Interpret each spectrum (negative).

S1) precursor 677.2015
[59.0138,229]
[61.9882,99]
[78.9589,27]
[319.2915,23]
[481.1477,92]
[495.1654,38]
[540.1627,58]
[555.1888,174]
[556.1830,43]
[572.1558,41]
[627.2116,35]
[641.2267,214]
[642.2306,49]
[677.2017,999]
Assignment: Losses from the precursor: HCl to 641.2267. Low-mass fragments fit 59.0138 C2H3O2-. CE 27.5.

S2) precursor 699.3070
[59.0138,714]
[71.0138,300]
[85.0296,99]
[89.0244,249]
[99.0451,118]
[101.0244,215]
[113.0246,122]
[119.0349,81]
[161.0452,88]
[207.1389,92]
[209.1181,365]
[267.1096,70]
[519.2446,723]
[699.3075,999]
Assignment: Losses from the precursor: C6H12O6 to 519.2446. Low-mass fragments fit 113.0246 C5H5O3-, 101.0244 C4H5O3-, 99.0451 C5H7O2-, 89.0244 C3H5O3-, 85.0296 C4H5O2-, 71.0138 C3H3O2-, 59.0138 C2H3O2-. CE 27.5.

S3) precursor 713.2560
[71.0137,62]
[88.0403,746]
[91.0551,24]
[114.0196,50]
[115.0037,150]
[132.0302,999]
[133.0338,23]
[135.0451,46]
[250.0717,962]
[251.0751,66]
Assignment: Ranked ion formulas (unconfirmed): C35H41N2O14-, score 0.27. Low-mass fragments fit 115.0037 C4H3O4-, 88.0403 C3H6NO2-, 71.0137 C3H3O2-. CE 27.5.

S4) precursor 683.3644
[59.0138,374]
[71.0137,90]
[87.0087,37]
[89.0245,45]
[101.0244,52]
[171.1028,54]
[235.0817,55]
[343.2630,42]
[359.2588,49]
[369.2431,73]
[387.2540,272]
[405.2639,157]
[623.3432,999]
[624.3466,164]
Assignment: Losses from the precursor: C2H4O2 to 623.3432. Low-mass fragments fit 171.1028 C9H15O3-, 101.0244 C4H5O3-, 71.0137 C3H3O2-, 59.0138 C2H3O2-. CE 27.5.

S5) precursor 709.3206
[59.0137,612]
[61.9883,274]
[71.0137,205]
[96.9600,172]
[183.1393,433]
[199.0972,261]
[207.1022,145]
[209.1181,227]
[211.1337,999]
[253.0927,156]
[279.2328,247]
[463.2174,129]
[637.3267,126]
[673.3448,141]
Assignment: Losses from the precursor: HCl to 673.3448. Low-mass fragments fit 71.0137 C3H3O2-, 59.0137 C2H3O2-. CE 27.5.

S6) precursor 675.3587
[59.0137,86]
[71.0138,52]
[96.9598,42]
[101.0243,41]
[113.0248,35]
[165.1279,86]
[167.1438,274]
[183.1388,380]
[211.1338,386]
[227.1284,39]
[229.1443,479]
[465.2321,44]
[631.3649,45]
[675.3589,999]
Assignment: Low-mass fragments fit 113.0248 C5H5O3-, 101.0243 C4H5O3-, 71.0138 C3H3O2-, 59.0137 C2H3O2-. CE 27.5.

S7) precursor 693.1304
[59.0138,59] C2H3O2-
[71.0138,242] C3H3O2-
[72.9930,420] C2HO3-
[83.0137,59] C4H3O2-
[85.0295,141] C4H5O2-
[113.0245,282] C5H5O3-
[284.0323,817] C15H8O6-•
[285.0367,102]
[289.0565,339] C11H13O9-
[299.0558,999] C16H11O6-
[300.0593,77]
[393.0676,69] C14H17O13-
[589.1192,298] C27H25O15- loss of C3H4O4
[590.1235,44]
Assignment: Ion C30H29O19-, likely [M-H]- of C30H30O19; structure open. Likely class: Flavonoids. Confidence 0.83. CE 27.5.

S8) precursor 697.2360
[59.0138,333] C2H3O2-
[71.0138,175] C3H3O2-
[88.9881,137] C2HO4-
[89.0244,97] C3H5O3-
[96.9601,153]
[101.0244,140] C4H5O3-
[294.0890,175] C18H14O4-•
[308.0678,119]
[323.0917,198] C19H15O5-
[353.1024,451] C20H17O6-
[607.2034,325] C29H35O14- loss of C3H6O3
[619.2031,999] C30H35O14- loss of C2H6O3
[620.2062,217]
[637.2135,259] C30H37O15- loss of C2H4O2
Assignment: Ion formula probably C32H41O17-. Confidence 0.85. CE 27.5.

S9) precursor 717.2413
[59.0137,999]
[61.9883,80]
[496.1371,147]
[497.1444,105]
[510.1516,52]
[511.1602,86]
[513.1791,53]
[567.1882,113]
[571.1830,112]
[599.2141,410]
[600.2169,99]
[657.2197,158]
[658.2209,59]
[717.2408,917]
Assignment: Losses from the precursor: C2H4O2 to 657.2197, C6H10O4 to 571.1830. Low-mass fragments fit 59.0137 C2H3O2-. CE 27.5.

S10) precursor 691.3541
[59.0138,179] C2H3O2-
[71.0138,142] C3H3O2-
[89.0244,118] C3H5O3-
[96.9601,51]
[101.0244,87] C4H5O3-
[113.0244,57] C5H5O3-
[119.0350,39]
[195.1387,64] C12H19O2-
[223.1339,45] C13H19O3-
[275.2012,47] C18H27O2-
[293.2122,999] C18H29O3-
[294.2154,82]
[397.1350,236] C15H25O12-
[415.1453,270] C15H27O13-
Assignment: Ion formula probably C33H55O15-. Confidence 0.80. CE 27.5.

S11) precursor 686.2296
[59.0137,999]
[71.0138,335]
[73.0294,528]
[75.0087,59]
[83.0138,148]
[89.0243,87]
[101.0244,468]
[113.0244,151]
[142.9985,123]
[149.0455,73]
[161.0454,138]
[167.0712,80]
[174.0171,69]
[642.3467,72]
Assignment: Ranked ion formulas (unconfirmed): C30H40NO17-, score 0.86. If C30H40NO17-: peaks explained: 167.0712 C9H11O3-, 161.0454 C6H9O5-, 149.0455 C5H9O5-, 142.9985 C5H3O5-, 113.0244 C5H5O3-, 101.0244 C4H5O3-, 89.0243 C3H5O3-, 83.0138 C4H3O2-, 75.0087 C2H3O3-, 73.0294 C3H5O2-, 71.0138 C3H3O2-, 59.0137 C2H3O2-. CE 27.5.

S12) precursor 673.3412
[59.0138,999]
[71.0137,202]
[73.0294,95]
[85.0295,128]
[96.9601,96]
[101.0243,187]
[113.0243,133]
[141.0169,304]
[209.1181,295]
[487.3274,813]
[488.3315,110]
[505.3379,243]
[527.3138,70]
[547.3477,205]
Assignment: Low-mass fragments fit 113.0243 C5H5O3-, 101.0243 C4H5O3-, 85.0295 C4H5O2-, 73.0294 C3H5O2-, 71.0137 C3H3O2-, 59.0138 C2H3O2-. CE 27.5.

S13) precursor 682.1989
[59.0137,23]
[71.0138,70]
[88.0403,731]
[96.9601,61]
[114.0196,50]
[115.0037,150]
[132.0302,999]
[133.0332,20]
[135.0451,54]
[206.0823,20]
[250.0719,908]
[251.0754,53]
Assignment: Ranked ion formulas (unconfirmed): C31H40NO12S2-, score 0.45. Low-mass fragments fit 115.0037 C4H3O4-, 88.0403 C3H6NO2-, 71.0138 C3H3O2-. CE 27.5.

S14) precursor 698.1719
[133.0294,73] C8H5O2-
[164.0719,71] C9H10NO2-
[206.0820,100] C11H12NO3-
[284.0328,52]
[285.0403,119] C15H9O6-
[297.0405,151] C16H9O6-
[298.0476,119] C16H10O6-•
[299.0557,94] C16H11O6-
[311.0559,43] C17H11O6-
[327.0509,481] C17H11O7-
[339.0514,53] C18H11O7-
[357.0615,398] C18H13O8-
[447.0930,999] C21H19O11-
[448.0961,115]
Assignment: Ion formula probably C33H32NO16-. Confidence 0.60. CE 27.5.

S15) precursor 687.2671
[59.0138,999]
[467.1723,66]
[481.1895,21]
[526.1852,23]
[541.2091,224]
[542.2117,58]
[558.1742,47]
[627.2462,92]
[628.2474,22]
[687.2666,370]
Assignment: Losses from the precursor: C6H10O4 to 541.2091. Low-mass fragments fit 59.0138 C2H3O2-. CE 27.5.

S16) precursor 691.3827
[78.9590,619] O3P-
[96.9695,56] H2O4P-
[152.9958,999] C3H6O5P-
[165.1285,343] C11H17O-
[171.0065,90] C3H8O6P-
[183.1390,920] C11H19O2-
[184.1422,40]
[209.1183,67] C12H17O3-
[227.1287,251] C12H19O4-
[363.1225,63] C15H24O8P-
[437.1580,203] C18H30O10P-
[455.1685,646] C18H32O11P-
[456.1706,48]
[691.3827,909] C34H60O12P- (precursor)
Assignment: Ion formula probably C34H60O12P-. CE 27.5.

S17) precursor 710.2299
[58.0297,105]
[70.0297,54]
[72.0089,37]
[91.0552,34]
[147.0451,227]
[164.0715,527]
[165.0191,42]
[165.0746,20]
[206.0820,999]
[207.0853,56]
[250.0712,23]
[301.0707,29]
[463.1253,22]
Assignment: Low-mass fragments fit 70.0297 C3H4NO-, 58.0297 C2H4NO-. CE 27.5.

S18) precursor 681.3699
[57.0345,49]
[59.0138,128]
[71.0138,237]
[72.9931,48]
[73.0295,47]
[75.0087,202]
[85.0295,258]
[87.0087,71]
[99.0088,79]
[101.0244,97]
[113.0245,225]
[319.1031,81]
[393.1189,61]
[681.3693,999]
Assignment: Ranked ion formulas (unconfirmed): C32H57O15-, score 0.87. If C32H57O15-: assigned ions: 319.1031 C13H19O9-, 113.0245 C5H5O3-, 101.0244 C4H5O3-, 99.0088 C4H3O3-, 87.0087 C3H3O3-, 85.0295 C4H5O2-, 75.0087 C2H3O3-, 73.0295 C3H5O2-, 72.9931 C2HO3-, 71.0138 C3H3O2-, 59.0138 C2H3O2-, 57.0345 C3H5O-. CE 27.5.

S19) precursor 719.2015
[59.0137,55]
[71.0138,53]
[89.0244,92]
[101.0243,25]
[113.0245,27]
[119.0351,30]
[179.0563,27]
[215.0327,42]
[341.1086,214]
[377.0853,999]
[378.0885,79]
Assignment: Ranked ion formulas (unconfirmed): C23H44O23P-, score 0.51. If C23H44O23P-: main product ions: 377.0853 C11H22O12P-, 341.1086 C12H21O11-, 215.0327 C5H12O7P-, 89.0244 C3H5O3-, 71.0138 C3H3O2-, 59.0137 C2H3O2-. CE 27.5.

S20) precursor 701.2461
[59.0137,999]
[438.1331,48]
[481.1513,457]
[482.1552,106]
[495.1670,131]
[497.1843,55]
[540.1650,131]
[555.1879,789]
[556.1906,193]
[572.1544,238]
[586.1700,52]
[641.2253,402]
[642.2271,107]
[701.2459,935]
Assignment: Losses from the precursor: C2H4O2 to 641.2253, C6H10O4 to 555.1879. Low-mass fragments fit 59.0137 C2H3O2-. CE 27.5.

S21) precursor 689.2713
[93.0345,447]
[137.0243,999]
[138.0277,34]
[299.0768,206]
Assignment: Ranked ion formulas (unconfirmed): C37H41N2O11-, score 0.32. Low-mass fragments fit 93.0345 C6H5O-. CE 27.5.

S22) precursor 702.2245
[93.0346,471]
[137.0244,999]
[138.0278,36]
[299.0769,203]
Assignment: Ranked ion formulas (unconfirmed): C30H40NO18-, score 0.87. If C30H40NO18-: peaks explained: 299.0769 C13H15O8-, 137.0244 C7H5O3-, 93.0346 C6H5O-. CE 27.5.

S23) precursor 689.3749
[59.0138,55] C2H3O2-
[71.0138,41] C3H3O2-
[101.0245,42] C4H5O3-
[165.1283,112] C11H17O-
[183.1388,837] C11H19O2-
[184.1422,35]
[211.1338,757] C12H19O3-
[212.1371,48]
[227.1286,68] C12H19O4-
[253.0932,54] C9H17O8-
[463.2200,37]
[657.3484,999] C33H53O13- loss of CH4O
[658.3530,163]
[689.3759,114] C34H57O14- (precursor)
Assignment: Ion C34H57O14-, likely [M-H]- of C34H58O14; structure open. Confidence 0.89. CE 27.5.

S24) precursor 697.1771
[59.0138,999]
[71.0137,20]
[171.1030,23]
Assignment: Ranked ion formulas (unconfirmed): C34H33O16-, score 0.86. The first would be C34H34O16 as [M-H]-. Low-mass fragments fit 59.0138 C2H3O2-. CE 27.5.

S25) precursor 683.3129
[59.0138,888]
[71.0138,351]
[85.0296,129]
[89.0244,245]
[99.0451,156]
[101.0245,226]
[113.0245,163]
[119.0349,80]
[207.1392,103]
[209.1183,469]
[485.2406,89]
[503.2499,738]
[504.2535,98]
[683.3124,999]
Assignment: Ranked ion formulas (unconfirmed): C35H47N4O8S-, score 0.08. Losses from the precursor: C6H12O6 to 503.2499. Low-mass fragments fit 113.0245 C5H5O3-, 101.0245 C4H5O3-, 99.0451 C5H7O2-, 89.0244 C3H5O3-, 85.0296 C4H5O2-, 71.0138 C3H3O2-, 59.0138 C2H3O2-. CE 27.5.

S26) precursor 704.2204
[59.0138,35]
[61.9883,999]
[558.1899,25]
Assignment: Ranked ion formulas (unconfirmed): C34H42NO11S2-, score 0.20. CE 27.5.

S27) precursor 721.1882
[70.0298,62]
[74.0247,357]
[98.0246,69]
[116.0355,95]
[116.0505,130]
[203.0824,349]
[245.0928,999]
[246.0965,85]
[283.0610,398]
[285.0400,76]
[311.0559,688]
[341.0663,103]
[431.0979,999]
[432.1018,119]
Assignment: Ranked ion formulas (unconfirmed): C35H33N2O15-, score 0.41. Low-mass fragments fit 116.0505 C8H6N-, 116.0355 C4H6NO3-, 98.0246 C4H4NO2-, 74.0247 C2H4NO2-, 70.0298 C3H4NO-. CE 27.5.

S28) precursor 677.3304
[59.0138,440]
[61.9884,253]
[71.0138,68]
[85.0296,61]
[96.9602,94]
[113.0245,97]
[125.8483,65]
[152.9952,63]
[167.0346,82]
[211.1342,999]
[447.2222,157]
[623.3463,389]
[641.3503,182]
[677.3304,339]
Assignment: Low-mass fragments fit 113.0245 C5H5O3-, 85.0296 C4H5O2-, 71.0138 C3H3O2-, 59.0138 C2H3O2-. CE 27.5.

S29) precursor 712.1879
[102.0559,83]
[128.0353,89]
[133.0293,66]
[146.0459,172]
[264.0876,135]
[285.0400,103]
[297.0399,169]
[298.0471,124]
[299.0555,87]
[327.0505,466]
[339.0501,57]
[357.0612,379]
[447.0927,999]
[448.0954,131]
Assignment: Ranked ion formulas (unconfirmed): C34H34NO16-, score 0.76. The first would be C34H35NO16 as [M-H]-. If C34H34NO16-: fragments: 447.0927 C21H19O11-, 357.0612 C18H13O8-, 339.0501 C18H11O7-, 327.0505 C17H11O7-, 299.0555 C16H11O6-, 297.0399 C16H9O6-, 285.0400 C15H9O6-, 264.0876 C13H14NO5-, 146.0459 C5H8NO4-, 133.0293 C8H5O2-, 128.0353 C5H6NO3-, 102.0559 C4H8NO2-. CE 27.5.

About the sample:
Study organism: Erythrina variegata
Mass spectrometer: Q Exactive
Dataset: Reference metabolome of Erythrina variegata, several tissues, redundant spectra removed
